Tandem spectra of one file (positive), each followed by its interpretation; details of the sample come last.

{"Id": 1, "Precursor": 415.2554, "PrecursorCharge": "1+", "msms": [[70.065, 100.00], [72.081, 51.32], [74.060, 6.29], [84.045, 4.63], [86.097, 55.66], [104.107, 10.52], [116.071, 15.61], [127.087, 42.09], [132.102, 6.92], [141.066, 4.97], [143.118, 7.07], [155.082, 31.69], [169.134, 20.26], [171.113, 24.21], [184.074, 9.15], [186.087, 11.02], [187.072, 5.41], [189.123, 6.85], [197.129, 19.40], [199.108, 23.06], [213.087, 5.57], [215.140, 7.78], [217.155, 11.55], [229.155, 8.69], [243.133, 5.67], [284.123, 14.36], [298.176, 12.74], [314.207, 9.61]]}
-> Ion C19H35N4O6+, likely [M+H]+ of C19H34N4O6; structure open. Class: Polypeptides. Confidence 0.80. Retention 1.7 min.
Assigned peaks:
314.207: C15H28N3O4+
298.176: C14H24N3O4+
284.123: C12H18N3O5+
243.133: C11H19N2O4+
229.155: C11H21N2O3+
217.155: C10H21N2O3+
215.140: C10H19N2O3+
213.087: C9H13N2O4+
199.108: C9H15N2O3+
197.129: C10H17N2O2+
189.123: C8H17N2O3+
187.072: C7H11N2O4+
186.087: C7H12N3O3+
171.113: C8H15N2O2+
169.134: C9H17N2O+
155.082: C7H11N2O2+
143.118: C7H15N2O+
141.066: C6H9N2O2+
132.102: C6H14NO2+
127.087: C6H11N2O+
116.071: C5H10NO2+
104.107: C5H14NO+
86.097: C5H12N+
84.045: C4H6NO+
74.060: C3H8NO+
72.081: C4H10N+
70.065: C4H8N+
Candidates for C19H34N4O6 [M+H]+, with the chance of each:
CCC(NC(=O)C(NC(=O)C(NC(=O)C1CCCN1)C(C)O)C(C)CC)C(=O)O (in silico): 9%
CCC(C)C(NC(=O)C(C)(C)NC(=O)C(NC(=O)C1CCCN1)C(C)O)C(=O)O (in silico): 5%
not listed: 86%

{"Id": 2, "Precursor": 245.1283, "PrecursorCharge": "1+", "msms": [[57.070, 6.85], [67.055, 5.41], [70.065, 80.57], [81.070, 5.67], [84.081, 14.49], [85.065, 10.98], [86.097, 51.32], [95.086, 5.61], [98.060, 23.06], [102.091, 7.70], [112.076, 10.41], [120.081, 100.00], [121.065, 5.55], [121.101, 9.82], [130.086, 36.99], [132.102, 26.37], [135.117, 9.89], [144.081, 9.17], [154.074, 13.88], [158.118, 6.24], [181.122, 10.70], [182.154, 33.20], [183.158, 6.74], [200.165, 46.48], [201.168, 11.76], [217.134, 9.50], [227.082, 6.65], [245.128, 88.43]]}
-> Likely cyclo(L-Phe-D-Pro), O=C1NC(Cc2ccccc2)C(=O)N2CCCC12 or a close isomer (C14H16N2O2, [M+H]+). Class: Carboxylic acids and derivatives. Confidence 0.79. Retention 2.1 min.
Assigned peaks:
245.128: precursor
217.134: C13H17N2O+ (CO lost)
154.074: C7H10N2O2+•
144.081: C10H10N+
135.117: C10H15+
130.086: C6H12NO2+
121.101: C9H13+
121.065: C8H9O+
120.081: C8H10N+
112.076: C6H10NO+
102.091: C5H12NO+
98.060: C5H8NO+
95.086: C7H11+
86.097: C5H12N+
85.065: C5H9O+
84.081: C5H10N+
81.070: C6H9+
70.065: C4H8N+
67.055: C5H7+
57.070: C4H9+
Candidates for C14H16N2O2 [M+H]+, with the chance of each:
cyclo(L-Phe-D-Pro), O=C1NC(Cc2ccccc2)C(=O)N2CCCC12: 79%
O=C1NC(=O)C(Cc2ccccc2)N2CCCC12: 5%
not listed: 16%

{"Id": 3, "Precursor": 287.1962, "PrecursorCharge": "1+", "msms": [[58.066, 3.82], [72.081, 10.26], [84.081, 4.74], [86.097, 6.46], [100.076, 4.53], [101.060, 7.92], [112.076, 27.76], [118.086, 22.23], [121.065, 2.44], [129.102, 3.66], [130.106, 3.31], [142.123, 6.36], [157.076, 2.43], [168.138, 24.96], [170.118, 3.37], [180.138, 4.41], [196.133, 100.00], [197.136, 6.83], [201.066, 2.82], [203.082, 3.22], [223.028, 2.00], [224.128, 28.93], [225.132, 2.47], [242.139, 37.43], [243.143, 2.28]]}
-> Ion C14H27N2O4+, likely [M+H]+ of C14H26N2O4; structure open. Confidence 0.80. Retention 2.2 min.
Assigned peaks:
242.139: C12H20NO4+ (C2H7N lost)
224.128: C12H18NO3+ (C2H9NO lost)
196.133: C11H18NO2+ (C3H9NO2 lost)
180.138: C11H18NO+
168.138: C10H18NO+
142.123: C8H16NO+
118.086: C5H12NO2+
112.076: C6H10NO+
101.060: C5H9O2+
100.076: C5H10NO+
86.097: C5H12N+
84.081: C5H10N+
72.081: C4H10N+

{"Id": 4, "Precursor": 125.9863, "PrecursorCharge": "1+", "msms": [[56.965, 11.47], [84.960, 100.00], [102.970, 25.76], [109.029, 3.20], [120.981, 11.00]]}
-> Reads as calcium adduct ion (CaC3H4NO2+). Confidence 0.65. Retention 1.7 min.

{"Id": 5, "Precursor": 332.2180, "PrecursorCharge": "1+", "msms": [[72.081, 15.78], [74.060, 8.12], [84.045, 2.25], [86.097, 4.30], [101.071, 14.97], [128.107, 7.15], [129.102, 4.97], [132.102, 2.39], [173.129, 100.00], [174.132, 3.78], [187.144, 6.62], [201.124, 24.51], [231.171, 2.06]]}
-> Ion C15H30N3O5+, likely [M+H]+ of C15H29N3O5; structure open. Confidence 0.98. Retention 1.7 min.
Assigned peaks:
201.124: C9H17N2O3+
187.144: C9H19N2O2+
173.129: C8H17N2O2+
129.102: C6H13N2O+
128.107: C7H14NO+
101.071: C4H9N2O+
86.097: C5H12N+
74.060: C3H8NO+
72.081: C4H10N+
Candidates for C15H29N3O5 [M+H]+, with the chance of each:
Thr-Val-Leu, CC(C)CC(NC(=O)C(NC(=O)C(N)C(C)O)C(C)C)C(=O)O: 20%
Thr-Val-Ile, CCC(C)C(NC(=O)C(NC(=O)C(N)C(C)O)C(C)C)C(=O)O: 14%
not listed: 66%

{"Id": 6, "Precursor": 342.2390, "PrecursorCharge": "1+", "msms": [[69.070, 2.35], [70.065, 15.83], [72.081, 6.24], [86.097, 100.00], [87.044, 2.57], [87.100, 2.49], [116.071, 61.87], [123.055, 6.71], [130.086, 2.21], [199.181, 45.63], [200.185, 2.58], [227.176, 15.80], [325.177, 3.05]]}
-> Tentatively Ile-Ile-Pro, CCC(C)C(N)C(=O)NC(C(=O)N1CCCC1C(=O)O)C(C)CC or a related isomer (C17H31N3O4, [M+H]+). Class: Carboxylic acids and derivatives. Confidence 0.52. Retention 1.8 min.
Assigned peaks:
227.176: C12H23N2O2+
199.181: C11H23N2O+
123.055: C6H7N2O+
116.071: C5H10NO2+
86.097: C5H12N+
72.081: C4H10N+
70.065: C4H8N+
Candidates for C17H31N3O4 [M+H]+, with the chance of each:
Ile-Ile-Pro, CCC(C)C(N)C(=O)NC(C(=O)N1CCCC1C(=O)O)C(C)CC: 25%
Ile-Leu-Pro, CCC(C)C(N)C(=O)NC(CC(C)C)C(=O)N1CCCC1C(=O)O: 8%
Leu-Ile-Pro, CCC(C)C(NC(=O)C(N)CC(C)C)C(=O)N1CCCC1C(=O)O: 5%
Leu-Leu-Pro, CC(C)CC(N)C(=O)NC(CC(C)C)C(=O)N1CCCC1C(=O)O: 5%
not listed: 57%

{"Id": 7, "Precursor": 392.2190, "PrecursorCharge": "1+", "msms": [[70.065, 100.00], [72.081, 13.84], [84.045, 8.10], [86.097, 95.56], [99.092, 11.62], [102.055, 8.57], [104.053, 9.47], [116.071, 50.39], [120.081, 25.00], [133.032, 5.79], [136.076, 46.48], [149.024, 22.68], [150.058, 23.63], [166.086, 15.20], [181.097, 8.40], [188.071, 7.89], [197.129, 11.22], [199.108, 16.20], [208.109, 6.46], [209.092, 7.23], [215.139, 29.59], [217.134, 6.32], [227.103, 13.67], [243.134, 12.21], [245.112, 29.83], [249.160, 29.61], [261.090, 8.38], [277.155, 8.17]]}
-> Tentatively Ile-Tyr-Pro, CCC(C)C(N)C(=O)NC(Cc1ccc(O)cc1)C(=O)N1CCCC1C(=O)O or a related isomer (C20H29N3O5, [M+H]+). Class: Carboxylic acids and derivatives. Confidence 0.51. Retention 1.7 min.
Assigned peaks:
277.155: C15H21N2O3+
249.160: C14H21N2O2+
245.112: C10H17N2O5+
243.134: C11H19N2O4+
227.103: C10H15N2O4+
217.134: C13H17N2O+
215.139: C10H19N2O3+
209.092: C10H13N2O3+
199.108: C9H15N2O3+
197.129: C10H17N2O2+
188.071: C11H10NO2+
181.097: C9H13N2O2+
166.086: C9H12NO2+
149.024: C8H5O3+
136.076: C8H10NO+
120.081: C8H10N+
116.071: C5H10NO2+
102.055: C4H8NO2+
99.092: C5H11N2+
86.097: C5H12N+
84.045: C4H6NO+
72.081: C4H10N+
70.065: C4H8N+
Candidates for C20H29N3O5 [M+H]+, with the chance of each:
Ile-Tyr-Pro, CCC(C)C(N)C(=O)NC(Cc1ccc(O)cc1)C(=O)N1CCCC1C(=O)O: 11%
Leu-Tyr-Pro, CC(C)CC(N)C(=O)NC(Cc1ccc(O)cc1)C(=O)N1CCCC1C(=O)O: 9%
not listed: 80%

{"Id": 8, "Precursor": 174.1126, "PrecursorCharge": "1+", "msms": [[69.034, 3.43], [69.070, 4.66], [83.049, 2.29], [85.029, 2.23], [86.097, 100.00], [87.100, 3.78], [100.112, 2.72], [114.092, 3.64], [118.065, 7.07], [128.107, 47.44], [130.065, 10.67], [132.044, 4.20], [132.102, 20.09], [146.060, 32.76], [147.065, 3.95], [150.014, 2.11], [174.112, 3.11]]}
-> Tentatively N-acetyl-l-leucine, CC(=O)NC(CC(C)C)C(=O)O or a related isomer (C8H15NO3, [M+H]+). Confidence 0.61. Retention 1.8 min.
Assigned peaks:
174.112: precursor
132.102: C6H14NO2+ (C2H2O lost)
128.107: C7H14NO+ (CH2O2 lost)
86.097: C5H12N+ (C3H4O3 lost)
69.070: C5H9+
Candidates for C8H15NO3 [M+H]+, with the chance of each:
N-acetyl-l-leucine, CC(=O)NC(CC(C)C)C(=O)O: 61%
N-Acetyl-allo-isoleucine, CCC(C)C(NC(C)=O)C(=O)O: 6%
N-acetyl-d-norleucine, CCCCC(NC(C)=O)C(=O)O: 6%
not listed: 27%

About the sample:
Source given for the study: environmental samples
Mass spectrometer: Q Exactive
Preparation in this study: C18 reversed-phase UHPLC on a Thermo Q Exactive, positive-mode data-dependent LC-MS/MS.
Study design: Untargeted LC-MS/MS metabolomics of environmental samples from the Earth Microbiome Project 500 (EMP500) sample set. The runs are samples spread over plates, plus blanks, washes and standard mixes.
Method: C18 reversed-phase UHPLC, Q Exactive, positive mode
Dataset: EMP 500 Metabolomics
Keywords: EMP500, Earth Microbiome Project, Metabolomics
